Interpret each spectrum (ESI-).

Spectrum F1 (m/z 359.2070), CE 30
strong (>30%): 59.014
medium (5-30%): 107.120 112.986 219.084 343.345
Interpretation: Tentative composition C18H31O7-. The spectrum may be mixed. It comes off at 20.3 min.
Peak formulas, by exact mass: m/z 59.014 C2H3O2-

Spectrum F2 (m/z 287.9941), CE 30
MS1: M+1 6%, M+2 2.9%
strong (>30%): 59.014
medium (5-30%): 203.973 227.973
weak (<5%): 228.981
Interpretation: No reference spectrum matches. Candidate ion formulas, none certain: C8H8N3O5P2- (score 0.34, explains 100%). Precursor loses C2H4O2 to 227.973. It comes off at 20.3 min.

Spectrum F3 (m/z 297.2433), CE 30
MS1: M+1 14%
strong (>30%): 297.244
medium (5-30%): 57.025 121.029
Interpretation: Ion formula C18H33O3-; adduct and structure open. A better scan would help confirm this. It comes off at 20.3 min.

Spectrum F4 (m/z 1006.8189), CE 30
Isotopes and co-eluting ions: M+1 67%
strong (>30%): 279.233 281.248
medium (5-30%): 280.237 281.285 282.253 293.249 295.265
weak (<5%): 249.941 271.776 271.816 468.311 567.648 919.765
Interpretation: Tentative composition C60H113NO8P-. It comes off at 20.3 min.
Peak formulas, by exact mass: m/z 279.233 C18H31O2-; m/z 281.248 C18H33O2-; m/z 281.285 C19H37O-; m/z 293.249 C19H33O2-; m/z 295.265 C19H35O2-

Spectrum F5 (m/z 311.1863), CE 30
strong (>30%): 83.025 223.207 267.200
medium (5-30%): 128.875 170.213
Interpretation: Ion formula C17H27O5-; adduct and structure open. A better scan would help confirm this. The spectrum may be mixed. It comes off at 20.3 min.

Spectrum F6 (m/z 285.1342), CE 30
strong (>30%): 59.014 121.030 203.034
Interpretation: Tentative composition C14H21O6-. The spectrum may be mixed. It comes off at 20.3 min.
Peak formulas, by exact mass: m/z 59.014 C2H3O2-; m/z 121.030 C7H5O2-

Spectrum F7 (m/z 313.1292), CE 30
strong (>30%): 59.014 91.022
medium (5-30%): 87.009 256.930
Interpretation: Ion formula C15H21O7-; adduct and structure open. Another ion of the same compound would help confirm this. Some main peaks are unassigned, so the spectrum may be mixed. The spectrum may be mixed. It comes off at 20.3 min.

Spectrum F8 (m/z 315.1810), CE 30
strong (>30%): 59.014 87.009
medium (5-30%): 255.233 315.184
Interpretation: Tentative composition C16H27O6-. The spectrum may be mixed. It comes off at 20.3 min.
Peak formulas, by exact mass: m/z 59.014 C2H3O2-; m/z 87.009 C3H3O3-; m/z 315.184 precursor

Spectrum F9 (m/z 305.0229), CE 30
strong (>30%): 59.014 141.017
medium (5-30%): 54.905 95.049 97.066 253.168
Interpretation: Reads as salt cluster ion (C8H12O8Na3-). A better scan would help confirm this. The spectrum may be mixed. It comes off at 20.3 min.

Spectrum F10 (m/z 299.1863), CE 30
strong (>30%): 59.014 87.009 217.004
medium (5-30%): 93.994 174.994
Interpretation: Tentative composition C16H27O5-. A better scan would help confirm this. The spectrum may be mixed. It comes off at 20.3 min.

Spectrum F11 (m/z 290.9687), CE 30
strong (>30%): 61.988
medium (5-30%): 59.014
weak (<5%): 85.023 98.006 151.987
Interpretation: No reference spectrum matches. Candidate ion formulas, none certain: C8H5Cl2N4O4- (score 0.28, explains 70%). It comes off at 20.4 min.

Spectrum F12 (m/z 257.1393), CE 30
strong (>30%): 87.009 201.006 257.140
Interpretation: Ion formula C13H21O5-; adduct and structure open. A better scan would help confirm this. The spectrum may be mixed. It comes off at 20.4 min.
Peak formulas, by exact mass: m/z 87.009 C3H3O3-; m/z 257.140 precursor

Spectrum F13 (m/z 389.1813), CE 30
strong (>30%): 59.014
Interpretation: Tentative composition C18H29O9-. The spectrum may be mixed. It comes off at 20.4 min.
Peak formulas, by exact mass: m/z 59.014 C2H3O2-

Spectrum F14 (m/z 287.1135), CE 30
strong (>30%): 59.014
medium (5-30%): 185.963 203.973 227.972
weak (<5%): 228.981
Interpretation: Tentative composition C13H19O7-. The spectrum may be mixed. It comes off at 20.4 min.
Peak formulas, by exact mass: m/z 59.014 C2H3O2-

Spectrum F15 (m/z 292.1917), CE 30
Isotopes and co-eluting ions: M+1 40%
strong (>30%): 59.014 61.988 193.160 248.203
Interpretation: Tentative composition C17H26NO3-. A better scan would help confirm this. It comes off at 20.4 min.
Peak formulas, by exact mass: m/z 59.014 C2H3O2-; m/z 193.160 C13H21O-

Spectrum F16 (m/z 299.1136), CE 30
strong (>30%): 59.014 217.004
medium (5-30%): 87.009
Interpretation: Ion formula C14H19O7-; adduct and structure open. A better scan would help confirm this. The spectrum may be mixed. It comes off at 20.4 min.
Peak formulas, by exact mass: m/z 59.014 C2H3O2-; m/z 87.009 C3H3O3-

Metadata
Species: Caenorhabditis elegans
Mass spectrometer: Thermo Orbitrap ID-X Tribrid
Preparation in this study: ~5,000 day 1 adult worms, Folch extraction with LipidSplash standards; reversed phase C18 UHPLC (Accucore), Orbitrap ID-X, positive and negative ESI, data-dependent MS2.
Sample: time: day 1 adult; medium: NGM plates with OP50, 51 mM NaCl; genotype: osm-8(dr170) mutant; method: negative mode lipidomics, C18; material: whole worms (day 1 adults)
Project: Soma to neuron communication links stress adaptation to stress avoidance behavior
